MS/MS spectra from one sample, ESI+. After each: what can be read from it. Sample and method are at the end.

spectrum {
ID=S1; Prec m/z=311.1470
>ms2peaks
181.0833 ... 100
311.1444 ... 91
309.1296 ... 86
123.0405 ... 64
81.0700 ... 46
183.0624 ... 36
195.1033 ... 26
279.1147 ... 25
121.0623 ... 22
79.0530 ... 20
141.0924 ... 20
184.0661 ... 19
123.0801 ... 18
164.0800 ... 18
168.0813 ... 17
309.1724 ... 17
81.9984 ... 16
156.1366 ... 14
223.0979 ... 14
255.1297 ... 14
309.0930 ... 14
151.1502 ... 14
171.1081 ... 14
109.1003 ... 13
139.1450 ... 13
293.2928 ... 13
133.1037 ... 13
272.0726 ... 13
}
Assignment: Low-mass fragments fit 81.0700 C6H9+. No formula scored well. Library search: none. Retention time: 9.0 min.

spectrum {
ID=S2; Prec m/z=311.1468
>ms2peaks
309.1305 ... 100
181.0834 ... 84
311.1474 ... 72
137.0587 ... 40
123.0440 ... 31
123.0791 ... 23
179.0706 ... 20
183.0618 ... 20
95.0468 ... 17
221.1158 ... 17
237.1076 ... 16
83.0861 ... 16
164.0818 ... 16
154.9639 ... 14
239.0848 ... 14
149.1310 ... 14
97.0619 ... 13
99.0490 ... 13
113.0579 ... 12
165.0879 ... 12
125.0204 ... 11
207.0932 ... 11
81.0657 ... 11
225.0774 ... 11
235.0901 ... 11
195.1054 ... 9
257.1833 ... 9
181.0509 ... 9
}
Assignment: Ion formula probably C14H24NaO6+. A better scan would help confirm this. Retention time: 9.0 min.

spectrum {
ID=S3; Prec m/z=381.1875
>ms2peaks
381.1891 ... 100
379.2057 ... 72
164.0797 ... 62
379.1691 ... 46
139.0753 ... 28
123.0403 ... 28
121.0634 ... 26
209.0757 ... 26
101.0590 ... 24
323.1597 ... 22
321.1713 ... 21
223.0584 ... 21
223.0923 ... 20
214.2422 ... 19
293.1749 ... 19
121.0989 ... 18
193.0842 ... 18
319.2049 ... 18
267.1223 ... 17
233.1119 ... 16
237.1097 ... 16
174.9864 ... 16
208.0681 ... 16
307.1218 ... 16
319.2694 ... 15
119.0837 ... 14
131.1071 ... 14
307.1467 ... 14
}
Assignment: Ion formula probably C18H30NaO7+. The call may need more than this one scan. Retention time: 9.0 min.

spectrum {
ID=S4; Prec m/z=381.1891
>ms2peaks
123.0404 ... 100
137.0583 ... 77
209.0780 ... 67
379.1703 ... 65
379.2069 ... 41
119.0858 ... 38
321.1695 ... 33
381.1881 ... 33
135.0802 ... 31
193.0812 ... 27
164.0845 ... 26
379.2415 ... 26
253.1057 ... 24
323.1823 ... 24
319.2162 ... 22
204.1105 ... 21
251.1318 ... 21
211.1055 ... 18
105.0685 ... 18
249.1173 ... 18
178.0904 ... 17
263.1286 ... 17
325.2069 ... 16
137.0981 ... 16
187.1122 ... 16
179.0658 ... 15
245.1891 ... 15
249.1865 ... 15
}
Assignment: Neutral losses: C2H4O2 to 321.1695. Low-mass fragments fit 119.0858 C9H11+. No formula scored well. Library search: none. Retention time: 9.0 min.

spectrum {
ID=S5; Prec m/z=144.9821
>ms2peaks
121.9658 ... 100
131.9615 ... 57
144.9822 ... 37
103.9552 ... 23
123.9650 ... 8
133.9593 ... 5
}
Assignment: Reads as inorganic or metal-containing ion. Retention time: 9.0 min.

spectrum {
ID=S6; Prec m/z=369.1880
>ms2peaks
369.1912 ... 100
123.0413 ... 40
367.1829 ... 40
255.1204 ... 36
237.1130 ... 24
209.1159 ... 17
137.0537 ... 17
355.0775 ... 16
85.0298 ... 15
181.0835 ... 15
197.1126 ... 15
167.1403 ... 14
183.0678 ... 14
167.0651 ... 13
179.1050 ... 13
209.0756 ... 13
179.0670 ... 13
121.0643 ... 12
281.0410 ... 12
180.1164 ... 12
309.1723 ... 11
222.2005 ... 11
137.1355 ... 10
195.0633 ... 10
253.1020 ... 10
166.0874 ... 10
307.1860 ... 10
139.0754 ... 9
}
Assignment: Low-mass fragments fit 166.0874 C9H12NO2+. No formula scored well. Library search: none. Retention time: 9.0 min.

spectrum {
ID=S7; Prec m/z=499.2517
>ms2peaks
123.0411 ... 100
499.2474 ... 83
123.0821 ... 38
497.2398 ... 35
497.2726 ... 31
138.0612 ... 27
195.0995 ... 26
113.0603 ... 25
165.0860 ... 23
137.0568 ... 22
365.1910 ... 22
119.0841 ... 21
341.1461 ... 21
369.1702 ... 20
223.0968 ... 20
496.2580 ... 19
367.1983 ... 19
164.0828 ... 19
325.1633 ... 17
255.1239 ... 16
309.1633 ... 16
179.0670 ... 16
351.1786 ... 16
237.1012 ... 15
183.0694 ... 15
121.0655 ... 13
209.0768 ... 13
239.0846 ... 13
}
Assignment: Low-mass fragments fit 121.0655 C8H9O+, 113.0603 C6H9O2+. No formula scored well. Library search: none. Retention time: 9.0 min.

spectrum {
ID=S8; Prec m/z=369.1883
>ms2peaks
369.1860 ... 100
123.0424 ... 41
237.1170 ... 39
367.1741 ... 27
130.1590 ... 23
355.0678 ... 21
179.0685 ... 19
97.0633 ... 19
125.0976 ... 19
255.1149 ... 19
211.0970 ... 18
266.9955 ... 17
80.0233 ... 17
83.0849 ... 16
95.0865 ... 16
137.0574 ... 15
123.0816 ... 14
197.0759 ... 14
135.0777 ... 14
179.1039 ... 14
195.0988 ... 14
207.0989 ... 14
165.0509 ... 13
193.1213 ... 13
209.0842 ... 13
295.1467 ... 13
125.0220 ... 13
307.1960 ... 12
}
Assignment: Low-mass fragments fit 130.1590 C8H20N+, 123.0816 C8H11O+, 95.0865 C7H11+, 83.0849 C6H11+. No formula scored well. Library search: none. Retention time: 9.0 min.

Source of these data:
Organism: Eggerthella lenta
Instrument: maXis
Preparation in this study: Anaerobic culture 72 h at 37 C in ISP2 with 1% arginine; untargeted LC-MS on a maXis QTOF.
This injection: strain: 1356FAA; method: maXis; setting: anaerobic, 37 C; medium: ISP2 with 1% arginine; time: 72 h
Study: UCSF E lenta cultures of 30 isolates
